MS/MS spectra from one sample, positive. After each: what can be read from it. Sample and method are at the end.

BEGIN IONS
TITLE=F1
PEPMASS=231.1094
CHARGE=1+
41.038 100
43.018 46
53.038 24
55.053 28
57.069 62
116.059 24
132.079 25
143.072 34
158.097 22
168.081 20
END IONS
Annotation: Small ions: 57.069 C4H9+, 55.053 C4H7+, 43.018 C2H3O+, 41.038 C3H5+. Formula: undetermined. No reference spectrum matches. Elutes at 405 s. Collision energy 20.

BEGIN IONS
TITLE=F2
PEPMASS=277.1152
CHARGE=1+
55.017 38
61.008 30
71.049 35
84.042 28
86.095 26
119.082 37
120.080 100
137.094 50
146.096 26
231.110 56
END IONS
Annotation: Mass differences fit CH2O2 to 231.110. Formula candidates: C14H17N2O4+ (79% of fragment height). The first would be C14H16N2O4 as [M+H]+. If C14H17N2O4+: assigned ions: 231.110 C13H15N2O2+, 146.096 C10H12N+, 137.094 C9H13O+, 120.080 C8H10N+, 119.082 C4H11N2O2+, 86.095 C5H12N+, 71.049 C4H7O+, 55.017 C3H3O+. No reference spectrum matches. Elutes at 405 s. Collision energy 20.

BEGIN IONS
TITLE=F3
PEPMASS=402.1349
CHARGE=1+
43.016 10 C2H3O+
61.039 10
67.053 8 C5H7+
73.025 8
103.053 16 C8H7+
123.041 9
131.046 30
149.058 42 C9H9O2+
191.069 14 C11H11O3+
209.079 100 C11H13O4+
END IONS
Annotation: C17H24NO10+; most likely C17H20O10 as [M+NH4]+. No structure assigned. A better scan would help confirm this. Elutes at 403 s. Collision energy 20.

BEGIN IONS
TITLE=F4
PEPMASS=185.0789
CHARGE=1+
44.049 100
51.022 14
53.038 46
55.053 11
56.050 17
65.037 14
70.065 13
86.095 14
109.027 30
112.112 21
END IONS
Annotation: Mass differences fit C5H8O4 to 53.038. Small ions: 56.050 C3H6N+, 55.053 C4H7+, 44.049 C2H6N+. Formula: undetermined. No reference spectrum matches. Elutes at 405 s. Collision energy 20.

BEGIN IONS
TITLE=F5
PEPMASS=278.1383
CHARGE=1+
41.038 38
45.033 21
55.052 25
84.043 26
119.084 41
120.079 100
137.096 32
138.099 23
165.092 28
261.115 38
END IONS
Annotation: Small ions: 55.052 C4H7+, 45.033 C2H5O+, 41.038 C3H5+. Formula candidates: C12H24NO4S+ (80% of fragment height). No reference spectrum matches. Elutes at 407 s. Collision energy 20.

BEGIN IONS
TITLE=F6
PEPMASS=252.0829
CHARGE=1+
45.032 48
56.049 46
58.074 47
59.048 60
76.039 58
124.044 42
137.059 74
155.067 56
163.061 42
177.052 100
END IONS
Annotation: Mass differences fit C2H5NO2 to 177.052. Small ions: 76.039 C2H6NO2+, 59.048 C3H7O+, 56.049 C3H6N+, 45.032 C2H5O+. Formula candidates: C10H13F3NO3+ (81% of fragment height). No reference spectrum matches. Elutes at 408 s. Collision energy 20.

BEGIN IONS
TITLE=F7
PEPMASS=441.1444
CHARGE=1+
45.033 43 C2H5O+
84.044 25 C4H6NO+
91.052 27 C7H7+
129.064 20 C5H9N2O2+
130.048 100 C5H8NO3+
136.072 27
247.105 32 C13H15N2O3+
265.115 47 C13H17N2O4+
288.068 25 C11H14NO8+
423.135 18 C19H23N2O9+ (H2O lost)
END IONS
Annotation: Tentative composition C19H25N2O10+. A better scan would help confirm this. Elutes at 402 s. Collision energy 20.

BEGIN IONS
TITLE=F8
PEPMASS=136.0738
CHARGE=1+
65.037 63 C5H5+ (C3H5NO lost)
75.993 7
85.709 7
91.054 100 C7H7+ (CH3NO lost)
103.502 7
END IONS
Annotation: Tentative composition C8H10NO+. Elutes at 414 s. Collision energy 20.

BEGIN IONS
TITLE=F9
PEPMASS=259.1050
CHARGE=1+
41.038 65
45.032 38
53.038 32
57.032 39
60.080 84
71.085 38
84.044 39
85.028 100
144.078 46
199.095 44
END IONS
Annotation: Formula candidates: C14H15N2O3+ (70% of fragment height). The first would be C14H14N2O3 as [M+H]+. If C14H15N2O3+: fragment formulas: 85.028 C4H5O2+, 84.044 C4H6NO+, 57.032 C3H5O+, 53.038 C4H5+, 45.032 C2H5O+, 41.038 C3H5+. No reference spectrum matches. Elutes at 407 s. Collision energy 20.

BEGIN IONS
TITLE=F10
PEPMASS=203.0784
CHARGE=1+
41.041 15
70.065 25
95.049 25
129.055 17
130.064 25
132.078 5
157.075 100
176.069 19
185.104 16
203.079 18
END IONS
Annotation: Mass differences fit HCN to 176.069. Formula candidates: C11H11N2O2+ (60% of fragment height). The first would be C11H10N2O2 as [M+H]+. If C11H11N2O2+: assigned ions: 176.069 C10H10NO2+, 157.075 C10H9N2+, 130.064 C9H8N+, 95.049 C6H7O+. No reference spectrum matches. Elutes at 411 s. Collision energy 20.

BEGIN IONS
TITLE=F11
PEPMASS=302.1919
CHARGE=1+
43.018 19 C2H3O+
43.054 15 C3H7+
44.049 8 C2H6N+
55.053 29 C4H7+
57.034 7 C3H5O+
60.080 67 C3H10N+
81.069 58 C6H9+
99.079 26 C6H11O+
243.119 16 C12H19O5+ (C3H9N lost)
302.192 100 C15H28NO5+ (precursor)
END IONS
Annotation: C15H28NO5+; most likely C15H27NO5 as [M+H]+. No structure assigned. Elutes at 402 s. Collision energy 20.

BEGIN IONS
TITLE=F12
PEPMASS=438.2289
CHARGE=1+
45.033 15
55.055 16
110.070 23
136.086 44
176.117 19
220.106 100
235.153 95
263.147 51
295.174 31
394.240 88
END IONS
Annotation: Mass differences fit CO2 to 394.240, C8H13NO5 to 235.153. Small ions: 55.055 C4H7+, 45.033 C2H5O+. Formula: undetermined. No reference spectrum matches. Elutes at 409 s. Collision energy 20.

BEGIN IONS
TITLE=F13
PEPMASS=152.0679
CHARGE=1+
41.037 29 C3H5+
43.018 100 C2H3O+
53.038 65 C4H5+ (C4H5NO2 lost)
65.038 18 C5H5+ (C3H5NO2 lost)
67.054 76 C5H7+ (C3H3NO2 lost)
77.923 6
138.030 12
END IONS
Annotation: Tentative composition C8H10NO2+. A better scan would help confirm this. Elutes at 409 s. Collision energy 20.

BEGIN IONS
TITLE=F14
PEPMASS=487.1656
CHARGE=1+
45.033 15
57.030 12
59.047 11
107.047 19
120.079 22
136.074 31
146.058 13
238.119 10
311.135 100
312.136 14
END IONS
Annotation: Mass differences fit C6H8O6 to 311.135. Small ions: 59.047 C3H7O+, 45.033 C2H5O+. Formula candidates: C19H27N4O11+ (92% of fragment height). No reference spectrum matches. Elutes at 405 s. Collision energy 20.

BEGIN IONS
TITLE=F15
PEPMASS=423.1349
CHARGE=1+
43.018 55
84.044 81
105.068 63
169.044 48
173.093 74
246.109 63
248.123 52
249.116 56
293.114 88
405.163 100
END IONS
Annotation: Small ions: 43.018 C2H3O+. Formula: undetermined. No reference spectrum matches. Elutes at 404 s. Collision energy 20.

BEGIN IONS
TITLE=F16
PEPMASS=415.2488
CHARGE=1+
45.033 100 C2H5O+
89.059 9 C4H9O2+
103.038 12 C4H7O3+
130.049 7
133.084 20 C6H13O3+
147.064 8 C6H11O4+
151.036 5
239.086 6
241.058 8
241.132 5
END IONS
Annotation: [M+H]+ of C18H38O10; best candidate, uncertain: Nonaethylene glycol, OCCOCCOCCOCCOCCOCCOCCOCCOCCO. Another ion of the same compound would help confirm this. Elutes at 412 s. Collision energy 20.

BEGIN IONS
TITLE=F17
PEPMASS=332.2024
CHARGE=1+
41.038 12 C3H5+
55.054 52 C4H7+
57.033 20 C3H5O+
60.080 100 C3H10N+
85.027 45 C4H5O2+
144.100 13 C7H14NO2+
171.099 35 C9H15O3+
189.110 28 C9H17O4+
255.119 18 C13H19O5+ (C3H11NO lost)
332.202 91 C16H30NO6+ (precursor)
END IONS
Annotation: Likely the lipid CAR 9:1;O2 (C16H29NO6, [M+H]+). Elutes at 415 s. Collision energy 20.

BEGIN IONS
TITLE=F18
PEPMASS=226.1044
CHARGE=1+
41.038 60 C3H5+
43.056 61
46.995 46
61.010 100
70.065 73 C4H8N+
71.049 72 C4H7O+
84.043 63 C4H6NO+
86.060 56 C4H8NO+
141.065 44
180.098 39
END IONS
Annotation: C11H16NO4+; most likely C11H15NO4 as [M+H]+. No structure assigned. A better scan would help confirm this. Elutes at 406 s. Collision energy 20.
Ranked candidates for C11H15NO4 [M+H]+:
- CC(C)(C)C1OC(=O)C2(C=O)CCC(=O)N12, p=0.23
- CC=CC=CC(=O)N1CC(O)CC1C(=O)O, p=0.06
- something else, p=0.71

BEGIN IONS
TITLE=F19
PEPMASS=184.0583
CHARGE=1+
42.033 8 C2H4N+
43.057 9
44.049 32 C2H6N+
53.038 100 C4H5+
72.043 11 C3H6NO+
72.089 10
85.026 10 C4H5O2+ (C4H5NO2 lost)
109.026 10
125.021 11 C6H5O3+ (C2H5NO lost)
165.066 9
END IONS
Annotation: Ion formula C8H10NO4+; adduct and structure open. A better scan would help confirm this. Elutes at 406 s. Collision energy 20.
Ranked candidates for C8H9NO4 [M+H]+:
- 2-[(5-methylfuran-2-carbonyl)amino]acetic acid, Cc1ccc(C(=O)NCC(=O)O)o1, p=0.14
- something else, p=0.86

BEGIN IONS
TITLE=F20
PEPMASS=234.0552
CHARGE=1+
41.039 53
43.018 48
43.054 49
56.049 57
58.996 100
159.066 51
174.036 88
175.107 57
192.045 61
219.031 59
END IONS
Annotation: Mass differences fit C2H2O to 192.045, C2H4O2 to 174.036. Small ions: 56.049 C3H6N+, 43.054 C3H7+, 43.018 C2H3O+, 41.039 C3H5+. Formula candidates: C12H12NO2S+ (63% of fragment height). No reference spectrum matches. Elutes at 403 s. Collision energy 20.

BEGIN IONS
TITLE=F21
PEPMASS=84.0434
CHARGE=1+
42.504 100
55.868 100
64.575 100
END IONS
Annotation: Tentative composition C4H6NO+. May be an in-source fragment. Much of the strong signal is not assigned to this ion. Elutes at 410 s. Collision energy 20.

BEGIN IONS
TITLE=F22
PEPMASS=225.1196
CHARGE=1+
41.038 100 C3H5+
43.017 45 C2H3O+
43.054 43 C3H7+
56.964 60
63.006 35 CH3O3+
66.048 31
67.053 70 C5H7+
71.048 38 C4H7O+
83.059 32 C4H7N2+
86.094 69 C5H12N+
END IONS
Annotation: Tentative composition C11H17N2O3+. A better scan would help confirm this. Elutes at 404 s. Collision energy 20.

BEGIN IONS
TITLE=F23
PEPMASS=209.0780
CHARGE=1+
43.018 70 C2H3O+
51.022 37 C4H3+
53.038 47 C4H5+
55.016 31 C3H3O+
55.053 26 C4H7+
77.036 31
105.068 30 C8H9+
131.048 100 C9H7O+ (C2H6O3 lost)
147.042 83 C9H7O2+ (C2H6O2 lost)
149.056 57
END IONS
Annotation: C11H13O4+; most likely C11H12O4 as [M+H]+. No structure assigned. A better scan would help confirm this. Elutes at 403 s. Collision energy 20.
Ranked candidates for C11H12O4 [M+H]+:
- 5-(3,4-Dihydroxybenzyl)-4,5-dihydrofuran-2(3H)-one, O=C1CCC(Cc2ccc(O)c(O)c2)O1, p=0.14
- 3-(3,4-dihydroxyphenyl)prop-2-enyl acetate, CC(=O)OCC=Cc1ccc(O)c(O)c1, p=0.05
- something else, p=0.81

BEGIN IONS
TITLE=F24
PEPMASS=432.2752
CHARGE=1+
43.017 4
45.033 100 C2H5O+
85.028 5 C4H5O2+
89.058 8 C4H9O2+
133.084 23 C6H13O3+
177.054 4
177.110 16 C8H17O4+
415.248 18 C18H39O10+ (NH3 lost)
416.251 6
END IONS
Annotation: [M+NH4]+ of C18H38O10; best candidate, uncertain: Nonaethylene glycol, OCCOCCOCCOCCOCCOCCOCCOCCOCCO. Class: Organooxygen compounds. Elutes at 413 s. Collision energy 20.
Ranked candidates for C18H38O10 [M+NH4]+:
- Nonaethylene glycol, OCCOCCOCCOCCOCCOCCOCCOCCOCCO, p=0.68
- something else, p=0.32

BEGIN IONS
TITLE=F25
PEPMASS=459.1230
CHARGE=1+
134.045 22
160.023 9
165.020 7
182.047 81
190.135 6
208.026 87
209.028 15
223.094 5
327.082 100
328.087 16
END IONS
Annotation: [M+H]+ of C16H22N6O8S, probably CSc1nc(NC(=O)NC(C(=O)O)C(C)O)c2ncn(C3OC(CO)C(O)C3O)c2n1. Class: Purine nucleosides. Elutes at 402 s. Collision energy 20.
Ranked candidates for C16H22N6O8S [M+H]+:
- CSc1nc(NC(=O)NC(C(=O)O)C(C)O)c2ncn(C3OC(CO)C(O)C3O)c2n1, p=0.71
- something else, p=0.29

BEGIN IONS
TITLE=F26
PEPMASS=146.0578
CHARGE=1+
43.017 14 C2H3O+
51.022 18 C4H3+ (C5H5NO lost)
52.017 13 C3H2N+ (C6H6O lost)
56.049 15
65.038 74 C5H5+ (C4H3NO lost)
84.049 14
117.055 30
120.043 10 C7H6NO+ (C2H2 lost)
128.050 10 C9H6N+ (H2O lost)
146.059 100 C9H8NO+ (precursor)
END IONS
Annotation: Ion formula C9H8NO+; adduct and structure open. A better scan would help confirm this. Elutes at 406 s. Collision energy 20.

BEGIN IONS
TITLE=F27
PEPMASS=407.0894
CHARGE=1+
137.066 19
177.126 26
177.163 28
207.024 19
230.081 27
231.060 89 C11H12NaO4+
232.062 20
232.092 24
245.108 19
407.090 100 C17H20NaO10+ (precursor)
END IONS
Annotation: Tentative composition C17H20NaO10+. Another ion of the same compound would help confirm this. Elutes at 406 s. Collision energy 20.

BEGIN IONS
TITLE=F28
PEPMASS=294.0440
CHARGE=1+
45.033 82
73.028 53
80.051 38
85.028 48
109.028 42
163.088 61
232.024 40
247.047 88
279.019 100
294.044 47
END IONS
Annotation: Small ions: 80.051 C5H6N+, 73.028 C3H5O2+, 45.033 C2H5O+. Formula: undetermined. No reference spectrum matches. Elutes at 409 s. Collision energy 20.

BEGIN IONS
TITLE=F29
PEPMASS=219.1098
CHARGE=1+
41.038 65 C3H5+
50.015 9
56.049 46 C3H6N+
65.043 11
84.044 100 C4H6NO+
91.052 11 C7H7+
131.072 10
136.073 24
175.087 15 C10H11N2O+ (C2H4O lost)
200.106 11
END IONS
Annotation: Ion formula C12H15N2O2+; adduct and structure open. A better scan would help confirm this. Elutes at 413 s. Collision energy 20.

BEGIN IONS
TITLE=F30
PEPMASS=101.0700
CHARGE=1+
41.040 21 C3H5+ (CH4N2O lost)
44.012 10 CH2NO+ (C3H7N lost)
46.074 4
48.016 4
56.049 100 C3H6N+ (CH3NO lost)
85.991 4
90.946 4
END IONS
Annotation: Tentative composition C4H9N2O+. Elutes at 414 s. Collision energy 20.

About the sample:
Sample origin: Homo sapiens
Acquired on: Bruker TIMS tof MS
Study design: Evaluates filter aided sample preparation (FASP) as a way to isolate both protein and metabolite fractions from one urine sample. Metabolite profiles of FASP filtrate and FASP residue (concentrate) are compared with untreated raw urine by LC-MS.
Sample metadata: extract: FASP filtrate; material: urine; chromatography: Reversed phase; Bruker Intensity Solo 1.8 C18-2 (2.1 × 100 mm 1.8 μm 90 Å); factor: Metabolite peak Area; sample source: Urine
Project: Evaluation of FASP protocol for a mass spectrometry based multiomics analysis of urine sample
